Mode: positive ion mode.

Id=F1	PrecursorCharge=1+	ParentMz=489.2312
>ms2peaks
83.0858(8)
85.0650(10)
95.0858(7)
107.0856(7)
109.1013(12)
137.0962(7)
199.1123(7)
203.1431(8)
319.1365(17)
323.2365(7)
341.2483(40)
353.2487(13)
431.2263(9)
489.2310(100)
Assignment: Ranked ion formulas (unconfirmed): C27H37O6S+, score 0.77. Assuming C27H37O6S+: assigned ions: 431.2263 C25H35O4S+, 353.2487 C24H33O2+, 341.2483 C23H33O2+, 323.2365 C23H31O+, 319.1365 C18H23O3S+, 203.1431 C14H19O+, 199.1123 C14H15O+, 137.0962 C9H13O+, 109.1013 C8H13+, 107.0856 C8H11+, 95.0858 C7H11+, 85.0650 C5H9O+, 83.0858 C6H11+. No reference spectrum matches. RT = 203 s

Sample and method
Source: Cucumis melo
MS platform: Q Exactive
Preparation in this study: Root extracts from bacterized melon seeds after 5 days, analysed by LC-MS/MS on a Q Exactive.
Time: 5 days
Setting: root position: inicio
Treatment: uninoculated control
Material: seed root
Project: Bacterized roots 3
Keywords: bacterial interactions
